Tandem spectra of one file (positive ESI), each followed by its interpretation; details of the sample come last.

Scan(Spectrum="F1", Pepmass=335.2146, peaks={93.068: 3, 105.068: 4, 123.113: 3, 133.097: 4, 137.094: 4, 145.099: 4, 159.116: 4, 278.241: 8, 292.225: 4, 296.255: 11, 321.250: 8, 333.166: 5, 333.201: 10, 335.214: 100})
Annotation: No annotation. Retention 6.3 min.

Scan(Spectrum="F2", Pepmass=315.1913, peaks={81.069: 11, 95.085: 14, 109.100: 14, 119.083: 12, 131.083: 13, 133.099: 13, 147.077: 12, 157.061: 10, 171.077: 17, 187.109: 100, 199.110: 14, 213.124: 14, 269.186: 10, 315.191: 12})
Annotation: Tentative formulas, best first: C15H27N2O5+ 0.86. Top candidate: [M+H]+ of C15H26N2O5. Under C15H27N2O5+: assigned ions: 269.186 C14H25N2O3+, 213.124 C10H17N2O3+, 199.110 C14H15O+, 187.109 C8H15N2O3+, 171.077 C7H11N2O3+, 157.061 C6H9N2O3+, 147.077 C5H11N2O3+, 133.099 C5H13N2O2+, 119.083 C4H11N2O2+, 109.100 C8H13+, 95.085 C7H11+, 81.069 C6H9+. Precursor loses CH2O2 to 269.186. Retention 6.0 min.

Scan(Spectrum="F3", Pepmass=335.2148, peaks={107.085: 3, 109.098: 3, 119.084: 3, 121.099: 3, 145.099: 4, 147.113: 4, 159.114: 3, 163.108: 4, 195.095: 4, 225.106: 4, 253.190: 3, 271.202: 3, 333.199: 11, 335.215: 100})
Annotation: Tentative formulas, best first: C15H31N2O6+ 0.11. Retention 5.7 min.

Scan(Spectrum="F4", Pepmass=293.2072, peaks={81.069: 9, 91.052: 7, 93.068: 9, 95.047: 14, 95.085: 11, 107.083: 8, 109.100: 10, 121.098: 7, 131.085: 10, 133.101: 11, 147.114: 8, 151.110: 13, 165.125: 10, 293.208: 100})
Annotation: No annotation. Retention 6.1 min.

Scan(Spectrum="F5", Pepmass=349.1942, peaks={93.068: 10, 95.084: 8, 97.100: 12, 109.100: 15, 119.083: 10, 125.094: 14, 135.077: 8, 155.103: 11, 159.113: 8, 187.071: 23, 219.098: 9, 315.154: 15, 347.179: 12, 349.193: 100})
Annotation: Small ions: 97.100 C7H13+. Retention 5.1 min.

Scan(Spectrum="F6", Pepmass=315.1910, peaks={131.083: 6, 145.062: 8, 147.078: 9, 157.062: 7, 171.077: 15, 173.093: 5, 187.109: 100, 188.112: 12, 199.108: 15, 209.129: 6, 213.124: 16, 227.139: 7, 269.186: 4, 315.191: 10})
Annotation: Tentative composition C18H28NaO3+. Another ion of the same compound would help confirm this. Confidence 0.77. Retention 6.3 min.
Fragment ions: 145.062 C8H10NaO+; 147.078 C8H12NaO+; 157.062 C9H10NaO+; 171.077 C10H12NaO+; 173.093 C10H14NaO+; 187.109 C11H16NaO+; 199.108 C12H16NaO+; 213.124 C13H18NaO+; 227.139 C14H20NaO+; 269.186 C17H26NaO+; 315.191 C18H28NaO3+ (precursor)

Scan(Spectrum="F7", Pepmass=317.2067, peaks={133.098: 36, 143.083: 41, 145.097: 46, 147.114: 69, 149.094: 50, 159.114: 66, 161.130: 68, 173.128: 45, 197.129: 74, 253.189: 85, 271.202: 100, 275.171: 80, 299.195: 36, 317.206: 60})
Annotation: Tentative formulas, best first: C15H29N2O5+ 0.88. Top candidate: [M+H]+ of C15H28N2O5. Under C15H29N2O5+: peaks explained: 299.195 C15H27N2O4+, 271.202 C14H27N2O3+, 253.189 C14H25N2O2+, 197.129 C10H17N2O2+, 173.128 C8H17N2O2+, 161.130 C7H17N2O2+, 159.114 C7H15N2O2+, 149.094 C10H13O+, 147.114 C6H15N2O2+, 145.097 C6H13N2O2+, 133.098 C5H13N2O2+. Precursor loses H2O to 299.195, CH2O2 to 271.202, CH2O2 + H2O to 253.189. Retention 6.1 min.

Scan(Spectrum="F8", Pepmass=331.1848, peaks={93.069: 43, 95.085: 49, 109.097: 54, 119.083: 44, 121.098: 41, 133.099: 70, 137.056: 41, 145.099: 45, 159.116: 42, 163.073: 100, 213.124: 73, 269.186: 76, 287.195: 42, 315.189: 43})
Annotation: Tentative formulas, best first: C15H27N2O6+ 0.10. Precursor loses CO2 to 287.195. Retention 5.7 min.

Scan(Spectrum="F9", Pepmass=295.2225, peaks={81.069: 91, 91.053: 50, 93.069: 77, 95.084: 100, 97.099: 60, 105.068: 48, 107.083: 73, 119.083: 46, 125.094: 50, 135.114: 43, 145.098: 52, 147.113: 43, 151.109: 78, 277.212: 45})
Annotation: Precursor loses H2O to 277.212. Retention 5.8 min.

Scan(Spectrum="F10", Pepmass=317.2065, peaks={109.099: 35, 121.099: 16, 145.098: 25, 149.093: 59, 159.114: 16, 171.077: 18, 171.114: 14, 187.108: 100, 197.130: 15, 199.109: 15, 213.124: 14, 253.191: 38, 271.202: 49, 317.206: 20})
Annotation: Tentative composition C15H29N2O5+. This spectrum alone may not be enough to confirm it. Confidence 0.60. Retention 6.4 min.
Fragment ions: 121.099 C4H13N2O2+; 145.098 C6H13N2O2+; 149.093 C5H13N2O3+; 159.114 C7H15N2O2+; 171.077 C7H11N2O3+; 171.114 C8H15N2O2+; 187.108 C8H15N2O3+; 197.130 C10H17N2O2+; 199.109 C9H15N2O3+; 213.124 C10H17N2O3+; 253.191 C14H25N2O2+; 271.202 C14H27N2O3+; 317.206 C15H29N2O5+ (precursor)

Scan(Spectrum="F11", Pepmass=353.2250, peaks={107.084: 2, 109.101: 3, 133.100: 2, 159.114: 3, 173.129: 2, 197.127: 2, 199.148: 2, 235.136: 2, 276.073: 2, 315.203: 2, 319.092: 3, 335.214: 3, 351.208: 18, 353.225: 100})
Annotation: Tentative formulas, best first: C19H33N2O2S+ 0.30; C22H29N2O2+ 0.20. Precursor loses H2O to 335.214. Retention 5.1 min.

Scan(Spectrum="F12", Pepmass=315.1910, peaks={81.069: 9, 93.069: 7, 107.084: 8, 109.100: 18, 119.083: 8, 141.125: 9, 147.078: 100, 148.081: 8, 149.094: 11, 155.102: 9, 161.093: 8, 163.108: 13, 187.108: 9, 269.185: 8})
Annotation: Tentative formulas, best first: C15H27N2O5+ 0.85. Top candidate: [M+H]+ of C15H26N2O5. Under C15H27N2O5+: main product ions: 269.185 C14H25N2O3+, 187.108 C8H15N2O3+, 163.108 C6H15N2O3+, 161.093 C6H13N2O3+, 149.094 C5H13N2O3+, 147.078 C5H11N2O3+, 109.100 C8H13+, 107.084 C8H11+, 93.069 C7H9+, 81.069 C6H9+. Retention 5.3 min.

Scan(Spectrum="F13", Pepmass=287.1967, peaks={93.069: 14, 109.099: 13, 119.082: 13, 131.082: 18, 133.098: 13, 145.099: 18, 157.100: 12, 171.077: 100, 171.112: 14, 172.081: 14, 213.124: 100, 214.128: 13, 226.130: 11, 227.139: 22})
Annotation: Tentative formulas, best first: C14H27N2O4+ 0.84. Top candidate: [M+H]+ of C14H26N2O4. Under C14H27N2O4+: main product ions: 227.139 C11H19N2O3+, 213.124 C10H17N2O3+, 171.112 C8H15N2O2+, 171.077 C7H11N2O3+, 157.100 C12H13+, 133.098 C5H13N2O2+, 131.082 C5H11N2O2+, 119.082 C4H11N2O2+, 93.069 C7H9+. Retention 6.0 min.

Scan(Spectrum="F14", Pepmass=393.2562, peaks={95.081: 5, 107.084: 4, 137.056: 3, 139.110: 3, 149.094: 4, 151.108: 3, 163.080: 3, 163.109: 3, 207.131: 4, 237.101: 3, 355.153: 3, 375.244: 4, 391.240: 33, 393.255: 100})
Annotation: Precursor loses H2O to 375.244. Retention 6.2 min.

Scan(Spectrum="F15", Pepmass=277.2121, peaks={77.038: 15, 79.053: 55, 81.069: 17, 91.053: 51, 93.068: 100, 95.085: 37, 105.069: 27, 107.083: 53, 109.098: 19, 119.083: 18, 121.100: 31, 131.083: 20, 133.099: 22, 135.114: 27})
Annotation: Tentative composition C16H30NaO2+. Confidence 0.72. Retention 6.3 min.

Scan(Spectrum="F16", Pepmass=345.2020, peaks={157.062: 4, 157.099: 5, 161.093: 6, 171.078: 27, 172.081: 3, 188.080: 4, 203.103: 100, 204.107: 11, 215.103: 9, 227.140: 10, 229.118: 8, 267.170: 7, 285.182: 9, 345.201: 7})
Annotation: Tentative composition C21H29O4+. This spectrum alone may not be enough to confirm it. Some main peaks are unassigned, so the spectrum may be mixed. Retention 5.7 min.

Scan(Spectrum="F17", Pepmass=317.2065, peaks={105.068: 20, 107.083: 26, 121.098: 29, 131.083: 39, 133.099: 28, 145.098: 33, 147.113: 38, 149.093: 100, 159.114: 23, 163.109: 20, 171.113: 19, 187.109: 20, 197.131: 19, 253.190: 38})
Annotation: Tentative composition C15H29N2O5+. This spectrum alone may not be enough to confirm it. Confidence 0.62. Retention 5.5 min.
Fragment ions: 105.068 C3H9N2O2+; 121.098 C4H13N2O2+; 131.083 C5H11N2O2+; 133.099 C5H13N2O2+; 145.098 C6H13N2O2+; 147.113 C6H15N2O2+; 149.093 C5H13N2O3+; 159.114 C7H15N2O2+; 163.109 C6H15N2O3+; 171.113 C8H15N2O2+; 187.109 C8H15N2O3+; 253.190 C14H25N2O2+

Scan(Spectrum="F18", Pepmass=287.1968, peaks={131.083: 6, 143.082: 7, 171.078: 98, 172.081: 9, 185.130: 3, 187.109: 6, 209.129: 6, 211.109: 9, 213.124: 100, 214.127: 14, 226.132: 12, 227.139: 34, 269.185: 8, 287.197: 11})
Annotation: Tentative formulas, best first: C14H27N2O4+ 0.86. Top candidate: [M+H]+ of C14H26N2O4. Under C14H27N2O4+: fragment formulas: 269.185 C14H25N2O3+, 227.139 C11H19N2O3+, 213.124 C10H17N2O3+, 209.129 C11H17N2O2+, 187.109 C8H15N2O3+, 171.078 C7H11N2O3+, 143.082 C6H11N2O2+, 131.083 C5H11N2O2+. Retention 6.0 min.

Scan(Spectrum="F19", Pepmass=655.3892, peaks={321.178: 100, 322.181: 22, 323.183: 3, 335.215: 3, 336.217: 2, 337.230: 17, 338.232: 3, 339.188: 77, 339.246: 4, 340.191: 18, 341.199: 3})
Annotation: Tentative composition C40H56NaO6+. Some main peaks are unassigned, so the spectrum may be mixed. Retention 6.2 min.

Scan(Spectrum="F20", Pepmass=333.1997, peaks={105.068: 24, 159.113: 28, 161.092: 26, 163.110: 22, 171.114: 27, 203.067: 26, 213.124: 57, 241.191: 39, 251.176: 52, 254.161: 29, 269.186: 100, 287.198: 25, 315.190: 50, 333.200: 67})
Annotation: Tentative composition C18H30NaO4+. This spectrum alone may not be enough to confirm it. Confidence 0.65. Retention 5.3 min.
Fragment ions: 161.092 C9H14NaO+; 163.110 C9H16NaO+; 203.067 C10H12NaO3+; 213.124 C13H18NaO+; 269.186 C17H26NaO+; 287.198 C17H28NaO2+; 315.190 C18H28NaO3+

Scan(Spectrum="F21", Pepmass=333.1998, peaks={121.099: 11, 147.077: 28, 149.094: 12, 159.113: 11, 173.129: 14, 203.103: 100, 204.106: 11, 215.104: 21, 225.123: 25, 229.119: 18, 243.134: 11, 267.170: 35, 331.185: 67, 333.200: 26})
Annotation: Tentative composition C18H30NaO4+. This spectrum alone may not be enough to confirm it. Confidence 0.58. Retention 5.2 min.
Fragment ions: 147.077 C8H12NaO+; 149.094 C8H14NaO+; 203.103 C11H16NaO2+; 215.104 C12H16NaO2+; 229.119 C13H18NaO2+; 243.134 C14H20NaO2+; 333.200 C18H30NaO4+ (precursor)

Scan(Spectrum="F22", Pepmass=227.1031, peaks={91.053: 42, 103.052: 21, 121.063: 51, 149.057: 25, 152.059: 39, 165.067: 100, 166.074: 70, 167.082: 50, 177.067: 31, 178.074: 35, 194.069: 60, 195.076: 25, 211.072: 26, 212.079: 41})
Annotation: Likely calcium adduct ion: CaC4H19N4O4+. Confidence 0.53. Retention 5.8 min.

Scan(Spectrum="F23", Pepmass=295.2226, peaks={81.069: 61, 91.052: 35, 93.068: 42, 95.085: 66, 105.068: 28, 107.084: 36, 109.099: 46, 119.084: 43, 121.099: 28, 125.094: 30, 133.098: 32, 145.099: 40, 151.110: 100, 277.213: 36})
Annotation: Precursor loses H2O to 277.213. Retention 5.8 min.

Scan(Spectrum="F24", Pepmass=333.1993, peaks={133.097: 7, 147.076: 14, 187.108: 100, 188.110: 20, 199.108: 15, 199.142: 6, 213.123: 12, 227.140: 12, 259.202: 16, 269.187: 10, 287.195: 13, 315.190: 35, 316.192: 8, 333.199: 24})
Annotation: Tentative formulas, best first: C15H29N2O6+ 0.26. Precursor loses H2O to 315.190, CH2O2 to 287.195, C2H2O3 to 259.202. Retention 6.3 min.

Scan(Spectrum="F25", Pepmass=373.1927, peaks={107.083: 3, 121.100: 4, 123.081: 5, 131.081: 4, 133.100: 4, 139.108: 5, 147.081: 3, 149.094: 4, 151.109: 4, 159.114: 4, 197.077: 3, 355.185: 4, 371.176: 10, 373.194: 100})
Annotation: Unknown. Retention 5.7 min.

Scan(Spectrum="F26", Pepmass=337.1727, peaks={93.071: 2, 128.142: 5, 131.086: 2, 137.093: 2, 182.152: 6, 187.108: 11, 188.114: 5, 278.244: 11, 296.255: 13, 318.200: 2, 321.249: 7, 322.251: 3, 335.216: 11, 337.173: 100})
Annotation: Small ions: 128.142 C8H18N+, 93.071 C7H9+. Retention 6.3 min.

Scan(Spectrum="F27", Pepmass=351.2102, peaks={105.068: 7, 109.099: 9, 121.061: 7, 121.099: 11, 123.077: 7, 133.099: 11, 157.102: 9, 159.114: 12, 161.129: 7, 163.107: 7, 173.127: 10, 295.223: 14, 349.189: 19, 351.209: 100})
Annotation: Unassigned. Retention 5.6 min.

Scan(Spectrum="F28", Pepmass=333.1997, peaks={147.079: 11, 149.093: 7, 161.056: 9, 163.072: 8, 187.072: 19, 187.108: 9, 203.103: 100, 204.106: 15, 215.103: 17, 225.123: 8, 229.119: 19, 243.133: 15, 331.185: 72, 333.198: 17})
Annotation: Tentative formulas, best first: C15H29N2O6+ 0.32. Retention 5.2 min.

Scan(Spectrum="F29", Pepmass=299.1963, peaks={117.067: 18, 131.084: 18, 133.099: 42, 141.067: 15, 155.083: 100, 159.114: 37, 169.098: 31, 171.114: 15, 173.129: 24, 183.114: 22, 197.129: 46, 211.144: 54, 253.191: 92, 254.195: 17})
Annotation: Tentative formulas, best first: C15H27N2O4+ 0.90. Top candidate: [M+H]+ of C15H26N2O4. Under C15H27N2O4+: fragments: 253.191 C14H25N2O2+, 211.144 C11H19N2O2+, 197.129 C10H17N2O2+, 183.114 C9H15N2O2+, 173.129 C8H17N2O2+, 171.114 C8H15N2O2+, 169.098 C8H13N2O2+, 159.114 C7H15N2O2+, 155.083 C7H11N2O2+, 141.067 C6H9N2O2+, 133.099 C5H13N2O2+, 117.067 C4H9N2O2+. Precursor loses CH2O2 to 253.191. Retention 6.2 min.

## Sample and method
Source: Mus musculus
Mass spectrometer: maXis
Study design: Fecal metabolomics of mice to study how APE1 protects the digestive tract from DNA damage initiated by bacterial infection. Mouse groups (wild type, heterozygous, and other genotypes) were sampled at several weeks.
Preparation in this study: Fecal samples extracted with methanol; C18 reversed-phase UHPLC, Bruker maXis Impact, positive polarity LC-MS/MS.
Extract: methanol
Method: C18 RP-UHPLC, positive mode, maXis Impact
Material: feces
Project: SEED Mouse Fecal
Keywords: mouse, fecal, SEED
